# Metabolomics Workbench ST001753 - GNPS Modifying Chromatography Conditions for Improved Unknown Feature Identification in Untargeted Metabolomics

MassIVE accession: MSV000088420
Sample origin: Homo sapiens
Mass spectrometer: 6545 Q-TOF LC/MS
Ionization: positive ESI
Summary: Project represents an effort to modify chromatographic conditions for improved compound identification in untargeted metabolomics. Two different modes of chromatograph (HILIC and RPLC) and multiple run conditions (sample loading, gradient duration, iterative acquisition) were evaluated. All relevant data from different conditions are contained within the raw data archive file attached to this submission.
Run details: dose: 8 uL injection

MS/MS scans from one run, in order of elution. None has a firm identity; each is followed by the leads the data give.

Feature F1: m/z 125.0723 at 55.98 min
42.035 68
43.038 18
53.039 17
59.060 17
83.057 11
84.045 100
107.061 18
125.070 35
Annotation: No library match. No confident formula. Mass differences fit H2O to 107.061. Small ions: 84.045 C4H6NO+, 53.039 C4H5+. Possible markers: 84.045 (glutamate or glutamine fragment).

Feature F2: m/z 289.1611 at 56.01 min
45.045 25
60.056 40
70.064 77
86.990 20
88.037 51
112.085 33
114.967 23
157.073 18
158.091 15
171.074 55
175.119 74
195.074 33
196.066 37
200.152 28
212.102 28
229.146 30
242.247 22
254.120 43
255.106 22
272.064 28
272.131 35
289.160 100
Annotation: Ion formula probably C10H21N6O4+.

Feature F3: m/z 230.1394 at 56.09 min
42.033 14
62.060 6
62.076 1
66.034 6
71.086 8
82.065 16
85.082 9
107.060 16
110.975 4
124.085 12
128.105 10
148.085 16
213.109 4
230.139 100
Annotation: The ion is C12H16N5+. This scan alone may not settle the call.
Annotated peaks: 42.033 C2H4N+; 66.034 C4H4N+; 71.086 C5H11+; 82.065 C5H8N+; 107.060 C6H7N2+; 230.139 precursor

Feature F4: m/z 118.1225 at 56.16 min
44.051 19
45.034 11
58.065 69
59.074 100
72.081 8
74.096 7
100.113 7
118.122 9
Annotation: [M+H]+ of C6H15NO, probably N,N-Diethylethanolamine, CCN(CC)CCO. Class: Organonitrogen compounds.
Ranked candidates for C6H15NO [M+H]+: N,N-Diethylethanolamine, CCN(CC)CCO 0.80; not listed 0.20
Annotated peaks: 45.034 C2H5O+ loss of C4H11N; 58.065 C3H8N+ loss of C3H8O; 72.081 C4H10N+ loss of C2H6O; 74.096 C4H12N+ loss of C2H4O; 100.113 C6H14N+ loss of H2O; 118.122 precursor

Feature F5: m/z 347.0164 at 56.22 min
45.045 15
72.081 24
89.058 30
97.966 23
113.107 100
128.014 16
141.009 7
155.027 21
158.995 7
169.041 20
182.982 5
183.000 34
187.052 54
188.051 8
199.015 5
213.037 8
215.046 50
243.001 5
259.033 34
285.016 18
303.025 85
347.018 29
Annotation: Ion formula probably C17H8NaO7+. This scan alone may not settle the call. Much of the strong signal is not assigned to this ion.

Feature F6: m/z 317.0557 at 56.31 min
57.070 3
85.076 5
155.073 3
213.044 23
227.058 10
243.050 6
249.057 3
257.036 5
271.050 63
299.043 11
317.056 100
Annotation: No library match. Candidate ion formulas, none certain: C13H14N2NaO4S+ (score 0.13, explains 79%). Mass differences fit CH2O2 to 271.050. Small ions: 85.076 C4H9N2+.

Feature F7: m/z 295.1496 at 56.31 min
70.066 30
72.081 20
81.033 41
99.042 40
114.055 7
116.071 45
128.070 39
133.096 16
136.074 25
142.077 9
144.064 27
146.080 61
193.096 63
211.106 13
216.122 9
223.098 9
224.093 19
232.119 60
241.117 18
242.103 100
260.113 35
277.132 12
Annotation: Ion formula probably C11H23N2O7+. This scan alone may not settle the call.
Annotated peaks: 70.066 C4H8N+; 72.081 C4H10N+; 81.033 C5H5O+; 114.055 C5H8NO2+; 116.071 C5H10NO2+; 128.070 C6H10NO2+; 133.096 C5H13N2O2+; 144.064 C6H10NO3+; 146.080 C6H12NO3+; 193.096 C10H13N2O2+; 216.122 C10H18NO4+ loss of CH5NO3; 241.117 C11H17N2O4+ loss of 3 H2O; 242.103 C11H16NO5+ loss of 2 H2O + NH3; 260.113 C11H18NO6+ loss of H2O + NH3

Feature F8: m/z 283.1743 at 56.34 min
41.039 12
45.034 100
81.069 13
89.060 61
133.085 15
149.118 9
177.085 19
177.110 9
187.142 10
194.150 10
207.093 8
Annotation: [M+H]+ of C12H26O7; best candidate, uncertain: Hexaethylene glycol, OCCOCCOCCOCCOCCOCCO. Class: Organooxygen compounds.
Ranked candidates for C12H26O7 [M+H]+: Hexaethylene glycol, OCCOCCOCCOCCOCCOCCO 0.67; not listed 0.33
Annotated peaks: 41.039 C3H5+; 45.034 C2H5O+; 81.069 C6H9+; 89.060 C4H9O2+; 133.085 C6H13O3+; 149.118 C7H17O3+

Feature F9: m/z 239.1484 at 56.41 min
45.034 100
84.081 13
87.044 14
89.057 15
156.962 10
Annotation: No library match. Candidate ion formulas, none certain: C11H19N4O2+ (score 0.09, explains 83%). Small ions: 84.081 C5H10N+, 45.034 C2H5O+.

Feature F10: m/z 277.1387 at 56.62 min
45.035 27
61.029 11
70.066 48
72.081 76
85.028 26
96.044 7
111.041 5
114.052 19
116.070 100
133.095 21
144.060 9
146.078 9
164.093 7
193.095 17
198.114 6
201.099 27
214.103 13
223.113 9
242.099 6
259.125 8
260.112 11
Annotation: Likely formula C11H20N2O6 ([M+H]+, ion C11H21N2O6+). Class: Carboxylic acids and derivatives.
Annotated peaks: 61.029 C2H5O2+; 70.066 C4H8N+; 72.081 C4H10N+; 85.028 C4H5O2+; 96.044 C5H6NO+; 116.070 C5H10NO2+; 260.112 C11H18NO6+ loss of NH3

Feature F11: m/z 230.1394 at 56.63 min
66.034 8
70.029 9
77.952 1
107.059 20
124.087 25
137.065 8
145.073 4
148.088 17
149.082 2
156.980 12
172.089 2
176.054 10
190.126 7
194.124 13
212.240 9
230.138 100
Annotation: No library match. No confident formula. Small ions: 70.029 C3H4NO+, 66.034 C4H4N+.

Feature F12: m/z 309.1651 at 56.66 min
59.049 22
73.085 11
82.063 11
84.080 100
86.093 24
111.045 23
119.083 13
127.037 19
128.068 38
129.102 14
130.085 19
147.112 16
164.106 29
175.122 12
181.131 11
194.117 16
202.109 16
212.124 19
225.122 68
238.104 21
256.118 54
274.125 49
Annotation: [M+H]+ of C12H24N2O7; best candidate, uncertain: fructosyl-lysine, NC(CCCCNCC(=O)C(O)C(O)C(O)CO)C(=O)O. This scan alone may not settle the call.
Ranked candidates for C12H24N2O7 [M+H]+: fructosyl-lysine, NC(CCCCNCC(=O)C(O)C(O)C(O)CO)C(=O)O 0.70; NCCCCC(NCC(=O)C(O)C(O)C(O)CO)C(=O)O 0.05; not listed 0.25
Annotated peaks: 59.049 C3H7O+; 84.080 C5H10N+; 129.102 C6H13N2O+; 147.112 C6H15N2O2+; 175.122 C11H15N2+; 194.117 C11H16NO2+; 225.122 C11H17N2O3+ loss of CH8O4; 256.118 C12H18NO5+ loss of 2 H2O + NH3

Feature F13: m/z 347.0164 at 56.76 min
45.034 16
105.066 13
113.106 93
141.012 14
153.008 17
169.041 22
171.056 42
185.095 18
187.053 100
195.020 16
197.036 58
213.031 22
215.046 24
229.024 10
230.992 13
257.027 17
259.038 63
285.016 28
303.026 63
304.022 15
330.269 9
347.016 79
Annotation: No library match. No confident formula. Mass differences fit CO2 to 303.026. Small ions: 45.034 C2H5O+.

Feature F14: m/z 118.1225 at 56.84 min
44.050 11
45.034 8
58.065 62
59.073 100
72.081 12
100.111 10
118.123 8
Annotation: [M+H]+ of C6H15NO, probably N,N-Diethylethanolamine, CCN(CC)CCO. Class: Organonitrogen compounds.
Ranked candidates for C6H15NO [M+H]+: N,N-Diethylethanolamine, CCN(CC)CCO 0.80; not listed 0.20
Annotated peaks: 44.050 C2H6N+ loss of C4H10O; 45.034 C2H5O+ loss of C4H11N; 58.065 C3H8N+ loss of C3H8O; 72.081 C4H10N+ loss of C2H6O; 100.111 C6H14N+ loss of H2O; 118.123 precursor

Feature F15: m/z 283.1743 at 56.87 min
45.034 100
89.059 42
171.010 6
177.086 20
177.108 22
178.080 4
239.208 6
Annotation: [M+H]+ of C12H26O7, probably Hexaethylene glycol, OCCOCCOCCOCCOCCOCCO. Class: Organooxygen compounds. This scan alone may not settle the call.
Ranked candidates for C12H26O7 [M+H]+: Hexaethylene glycol, OCCOCCOCCOCCOCCOCCO 0.81; not listed 0.19
Annotated peaks: 45.034 C2H5O+; 89.059 C4H9O2+ (*CCOCCO)

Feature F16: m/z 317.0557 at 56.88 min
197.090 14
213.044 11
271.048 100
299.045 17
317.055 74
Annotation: Ion formula probably C13H12F3N2O2S+. This scan alone may not settle the call.
Ranked candidates for C13H11F3N2O2S [M+H]+: CC(C(=O)O)c1ccc(Nc2nc(C(F)(F)F)cs2)cc1 0.22; not listed 0.78
Annotated peaks: 271.048 C12H11F2NO2S+•; 299.045 C13H10F3N2OS+ loss of H2O; 317.055 precursor

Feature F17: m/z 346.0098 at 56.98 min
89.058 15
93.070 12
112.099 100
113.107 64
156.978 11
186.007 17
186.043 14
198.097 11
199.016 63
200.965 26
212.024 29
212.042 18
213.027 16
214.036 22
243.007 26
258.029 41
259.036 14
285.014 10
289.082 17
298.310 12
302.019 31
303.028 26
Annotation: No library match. No confident formula. Mass differences fit CO2 to 302.019. Small ions: 113.107 C6H13N2+, 93.070 C7H9+.

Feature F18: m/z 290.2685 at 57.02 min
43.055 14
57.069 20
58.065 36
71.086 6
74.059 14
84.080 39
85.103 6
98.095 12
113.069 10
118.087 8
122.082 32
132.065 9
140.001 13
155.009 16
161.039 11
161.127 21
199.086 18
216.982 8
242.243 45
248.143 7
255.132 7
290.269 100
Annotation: Ion formula probably C16H36NO3+.

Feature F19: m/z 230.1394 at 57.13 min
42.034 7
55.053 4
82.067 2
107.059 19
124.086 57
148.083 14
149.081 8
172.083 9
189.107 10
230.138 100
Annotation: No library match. No confident formula. Small ions: 124.086 C6H10N3+, 55.053 C4H7+, 42.034 C2H4N+.

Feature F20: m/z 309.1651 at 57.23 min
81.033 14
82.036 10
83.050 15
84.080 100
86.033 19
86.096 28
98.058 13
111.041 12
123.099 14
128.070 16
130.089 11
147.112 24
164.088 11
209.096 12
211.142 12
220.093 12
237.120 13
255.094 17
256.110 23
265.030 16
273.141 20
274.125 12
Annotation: Ion formula probably C12H25N2O7+. Class: Carboxylic acids and derivatives.
Ranked candidates for C12H24N2O7 [M+H]+: fructosyl-lysine, NC(CCCCNCC(=O)C(O)C(O)C(O)CO)C(=O)O 0.35; NCCCCC(NCC1(O)OCC(O)C(O)C1O)C(=O)O 0.12; e-Fructoselysine, NC(CCCCNCC1(O)OC(CO)C(O)C1O)C(=O)O 0.04; not listed 0.49
Annotated peaks: 81.033 C5H5O+; 84.080 C5H10N+; 86.096 C5H12N+; 128.070 C6H10NO2+; 147.112 C6H15N2O2+

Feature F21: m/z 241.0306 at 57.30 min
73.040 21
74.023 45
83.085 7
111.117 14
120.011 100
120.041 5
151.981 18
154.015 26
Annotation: [M+H]+ of C6H12N2O4S2, probably Cystine, NC(CSSCC(N)C(=O)O)C(=O)O. Class: Carboxylic acids and derivatives.
Ranked candidates for C6H12N2O4S2 [M+H]+: Cystine, NC(CSSCC(N)C(=O)O)C(=O)O 0.89; not listed 0.11
Annotated peaks: 73.040 C2H5N2O+; 74.023 C2H4NO2+; 83.085 C6H11+; 120.011 C3H6NO2S+

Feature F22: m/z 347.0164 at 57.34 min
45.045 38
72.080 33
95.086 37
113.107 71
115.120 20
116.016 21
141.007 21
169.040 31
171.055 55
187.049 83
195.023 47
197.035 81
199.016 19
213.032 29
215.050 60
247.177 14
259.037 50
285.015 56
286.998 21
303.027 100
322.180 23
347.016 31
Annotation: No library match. No confident formula. Mass differences fit CO2 to 303.027. Small ions: 113.107 C6H13N2+, 95.086 C7H11+, 72.080 C4H10N+.
